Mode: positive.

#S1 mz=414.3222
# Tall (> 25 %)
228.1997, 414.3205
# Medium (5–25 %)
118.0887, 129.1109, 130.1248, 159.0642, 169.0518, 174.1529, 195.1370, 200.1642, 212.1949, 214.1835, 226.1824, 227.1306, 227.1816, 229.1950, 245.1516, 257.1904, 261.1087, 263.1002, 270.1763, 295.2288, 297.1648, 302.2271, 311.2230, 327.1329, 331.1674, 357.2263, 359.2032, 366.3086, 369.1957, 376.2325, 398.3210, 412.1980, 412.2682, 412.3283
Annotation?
Best ion formula, uncertain: C23H44NO5+. A better scan would help confirm this. Retention time: 265 s.

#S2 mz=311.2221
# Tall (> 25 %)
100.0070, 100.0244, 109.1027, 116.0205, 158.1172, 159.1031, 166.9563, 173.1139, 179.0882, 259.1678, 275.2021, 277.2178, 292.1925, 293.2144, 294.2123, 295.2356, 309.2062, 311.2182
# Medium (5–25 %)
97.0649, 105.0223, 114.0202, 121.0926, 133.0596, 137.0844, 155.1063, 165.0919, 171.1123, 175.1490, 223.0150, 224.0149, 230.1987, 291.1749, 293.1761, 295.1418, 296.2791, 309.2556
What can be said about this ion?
Composition C18H31O4+; not identified further. A better scan would help confirm this. Some main peaks are unassigned, so the spectrum may be mixed. Retention time: 268 s.

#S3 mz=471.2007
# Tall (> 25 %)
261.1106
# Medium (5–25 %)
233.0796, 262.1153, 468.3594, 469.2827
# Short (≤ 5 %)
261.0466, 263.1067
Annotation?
Ion C24H32NaO8+, likely [M+Na]+ of C24H32O8; structure open. A better scan would help confirm this. (p = 0.75). Retention time: 269 s.
Peak formulas, by exact mass: 263.1067 C16H16NaO2+

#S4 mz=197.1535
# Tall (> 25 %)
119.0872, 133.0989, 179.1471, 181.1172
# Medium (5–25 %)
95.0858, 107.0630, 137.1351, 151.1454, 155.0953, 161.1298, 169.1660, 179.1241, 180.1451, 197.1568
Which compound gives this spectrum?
Ion C12H21O2+, likely [M+H]+ of C12H20O2; structure open. Some main peaks are unassigned, so the spectrum may be mixed. Retention time: 270 s.

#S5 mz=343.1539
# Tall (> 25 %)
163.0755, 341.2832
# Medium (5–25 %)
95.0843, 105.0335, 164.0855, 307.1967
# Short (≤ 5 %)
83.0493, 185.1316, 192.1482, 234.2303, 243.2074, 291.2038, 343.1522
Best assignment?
[M+H]+ of C20H22O5, probably Di(propylene glycol) dibenzoate, CC(COCC(C)OC(=O)c1ccccc1)OC(=O)c1ccccc1. (p = 0.80). Retention time: 270 s.
Candidates for C20H22O5 [M+H]+, with the chance of each: Di(propylene glycol) dibenzoate, CC(COCC(C)OC(=O)c1ccccc1)OC(=O)c1ccccc1: 0.80; something else: 0.20
Peak formulas, by exact mass: 83.0493 C5H7O+; 95.0843 C7H11+; 105.0335 C7H5O+ benzoyl; 163.0755 C10H11O2+; 185.1316 C14H17+; 343.1522 C20H23O5+ precursor

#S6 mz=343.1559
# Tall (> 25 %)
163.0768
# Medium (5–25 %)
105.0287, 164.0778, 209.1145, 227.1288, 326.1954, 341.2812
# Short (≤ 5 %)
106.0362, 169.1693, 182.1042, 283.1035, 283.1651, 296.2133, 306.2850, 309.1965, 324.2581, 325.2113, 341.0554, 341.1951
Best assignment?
Tentatively Di(propylene glycol) dibenzoate, CC(COCC(C)OC(=O)c1ccccc1)OC(=O)c1ccccc1 or a related isomer (C20H22O5, [M+H]+). (p = 0.57). Retention time: 271 s.
Candidates for C20H22O5 [M+H]+, with the chance of each: Di(propylene glycol) dibenzoate, CC(COCC(C)OC(=O)c1ccccc1)OC(=O)c1ccccc1: 0.43; something else: 0.57
Peak formulas, by exact mass: 163.0768 C10H11O2+; 227.1288 C12H19O4+

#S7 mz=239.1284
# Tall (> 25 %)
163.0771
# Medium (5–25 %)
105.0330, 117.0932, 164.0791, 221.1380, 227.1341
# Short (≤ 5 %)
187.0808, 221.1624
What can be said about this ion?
Ion C13H19O4+, likely [M+H]+ of C13H18O4; structure open. Class: Benzene and substituted derivatives. A better scan would help confirm this. (p = 0.84). Retention time: 272 s.
Candidates for C13H18O4 [M+H]+, with the chance of each: 1-(2-hydroxypropoxy)propan-2-yl benzoate, CC(O)COCC(C)OC(=O)c1ccccc1: 0.29; 1-(1-hydroxypropan-2-yloxy)propan-2-yl benzoate, CC(CO)OCC(C)OC(=O)c1ccccc1: 0.06; something else: 0.65
Peak formulas, by exact mass: 105.0330 C7H5O+; 163.0771 C10H11O2+

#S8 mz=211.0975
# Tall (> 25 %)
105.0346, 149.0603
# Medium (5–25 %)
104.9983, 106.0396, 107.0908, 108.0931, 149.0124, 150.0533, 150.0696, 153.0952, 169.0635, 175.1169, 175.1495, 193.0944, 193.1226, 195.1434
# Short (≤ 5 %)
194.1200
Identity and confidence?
[M+H]+ of C11H14O4, probably 2-(2-Hydroxyethoxy)ethyl benzoate, O=C(OCCOCCO)c1ccccc1. Class: Benzene and substituted derivatives. A better scan would help confirm this. (p = 0.76). Retention time: 274 s.
Candidates for C11H14O4 [M+H]+, with the chance of each: 2-(2-Hydroxyethoxy)ethyl benzoate, O=C(OCCOCCO)c1ccccc1: 0.76; something else: 0.24
Peak formulas, by exact mass: 105.0346 C7H5O+ benzoyl; 149.0603 C9H9O2+

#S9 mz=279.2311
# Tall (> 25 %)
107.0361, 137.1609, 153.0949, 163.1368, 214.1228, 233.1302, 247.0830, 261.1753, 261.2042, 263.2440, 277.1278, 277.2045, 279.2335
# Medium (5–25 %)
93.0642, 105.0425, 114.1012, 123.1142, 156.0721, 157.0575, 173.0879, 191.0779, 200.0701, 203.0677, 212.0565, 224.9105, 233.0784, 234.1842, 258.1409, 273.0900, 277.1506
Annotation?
Best ion formula, uncertain: C18H31O2+. A better scan would help confirm this. Some main peaks are unassigned, so the spectrum may be mixed. Retention time: 274 s.

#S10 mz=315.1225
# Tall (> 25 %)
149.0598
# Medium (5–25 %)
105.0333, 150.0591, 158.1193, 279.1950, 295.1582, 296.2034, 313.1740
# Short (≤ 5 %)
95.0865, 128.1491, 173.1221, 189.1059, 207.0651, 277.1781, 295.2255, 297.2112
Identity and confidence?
Tentatively Diethylene glycol dibenzoate, O=C(OCCOCCOC(=O)c1ccccc1)c1ccccc1 or a related isomer (C18H18O5, [M+H]+). (p = 0.59). Retention time: 275 s.
Candidates for C18H18O5 [M+H]+, with the chance of each: Diethylene glycol dibenzoate, O=C(OCCOCCOC(=O)c1ccccc1)c1ccccc1: 0.43; something else: 0.57
Peak formulas, by exact mass: 95.0865 C7H11+; 105.0333 C7H5O+; 149.0598 C9H9O2+; 207.0651 C11H11O4+

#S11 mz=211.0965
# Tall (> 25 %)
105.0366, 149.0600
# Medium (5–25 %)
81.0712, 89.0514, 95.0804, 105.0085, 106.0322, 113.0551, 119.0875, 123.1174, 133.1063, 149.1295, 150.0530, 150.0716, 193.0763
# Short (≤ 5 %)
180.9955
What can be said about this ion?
[M+H]+ of C11H14O4, probably 2-(2-Hydroxyethoxy)ethyl benzoate, O=C(OCCOCCO)c1ccccc1. Class: Benzene and substituted derivatives. A better scan would help confirm this. (p = 0.77). Retention time: 275 s.
Candidates for C11H14O4 [M+H]+, with the chance of each: 2-(2-Hydroxyethoxy)ethyl benzoate, O=C(OCCOCCO)c1ccccc1: 0.77; something else: 0.23
Peak formulas, by exact mass: 81.0712 C6H9+; 123.1174 C9H15+; 149.0600 C9H9O2+

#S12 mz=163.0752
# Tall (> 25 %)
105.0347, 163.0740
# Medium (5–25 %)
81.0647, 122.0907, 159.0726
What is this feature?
Best ion formula, uncertain: C10H11O2+. May be an in-source fragment. (p = 0.72). Retention time: 275 s.
Peak formulas, by exact mass: 105.0347 C7H5O+; 163.0740 C10H11O2+ precursor

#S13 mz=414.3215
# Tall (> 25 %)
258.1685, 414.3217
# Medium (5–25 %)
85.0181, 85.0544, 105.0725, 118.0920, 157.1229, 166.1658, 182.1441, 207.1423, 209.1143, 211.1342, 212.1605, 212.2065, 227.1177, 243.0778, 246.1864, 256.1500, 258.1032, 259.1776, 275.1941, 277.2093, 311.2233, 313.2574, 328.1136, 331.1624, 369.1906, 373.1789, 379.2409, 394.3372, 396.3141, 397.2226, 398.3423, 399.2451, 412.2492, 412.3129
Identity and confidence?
Best ion formula, uncertain: C23H44NO5+. A better scan would help confirm this. Retention time: 275 s.

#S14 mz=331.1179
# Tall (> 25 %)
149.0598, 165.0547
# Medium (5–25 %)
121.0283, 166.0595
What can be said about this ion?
Ion C18H19O6+, likely [M+H]+ of C18H18O6; structure open. A better scan would help confirm this. (p = 0.74). Retention time: 276 s.
Peak formulas, by exact mass: 121.0283 C7H5O2+; 149.0598 C9H9O2+; 165.0547 C9H9O3+

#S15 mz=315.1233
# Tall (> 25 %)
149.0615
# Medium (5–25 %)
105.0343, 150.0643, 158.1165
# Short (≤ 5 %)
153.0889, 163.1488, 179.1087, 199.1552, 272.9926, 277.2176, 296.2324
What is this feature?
[M+H]+ of C18H18O5, probably Diethylene glycol dibenzoate, O=C(OCCOCCOC(=O)c1ccccc1)c1ccccc1. A better scan would help confirm this. (p = 0.83). Retention time: 277 s.
Candidates for C18H18O5 [M+H]+, with the chance of each: Diethylene glycol dibenzoate, O=C(OCCOCCOC(=O)c1ccccc1)c1ccccc1: 0.83; something else: 0.17
Peak formulas, by exact mass: 105.0343 C7H5O+ benzoyl; 149.0615 C9H9O2+; 179.1087 C11H15O2+

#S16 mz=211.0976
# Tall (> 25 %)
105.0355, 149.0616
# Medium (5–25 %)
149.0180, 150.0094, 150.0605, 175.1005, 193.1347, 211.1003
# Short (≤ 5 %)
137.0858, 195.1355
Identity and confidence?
[M+H]+ of C11H14O4, probably 2-(2-Hydroxyethoxy)ethyl benzoate, O=C(OCCOCCO)c1ccccc1. Class: Benzene and substituted derivatives. A better scan would help confirm this. (p = 0.77). Retention time: 277 s.
Candidates for C11H14O4 [M+H]+, with the chance of each: 2-(2-Hydroxyethoxy)ethyl benzoate, O=C(OCCOCCO)c1ccccc1: 0.77; something else: 0.23
Peak formulas, by exact mass: 149.0616 C9H9O2+

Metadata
Organism or sample type: Homo sapiens
MS platform: maXis
Treatment: decomposition of donor body outdoors
Material: skin swab
Extract: 80% methanol
Method: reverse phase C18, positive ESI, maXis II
Clinical group: deceased
Study: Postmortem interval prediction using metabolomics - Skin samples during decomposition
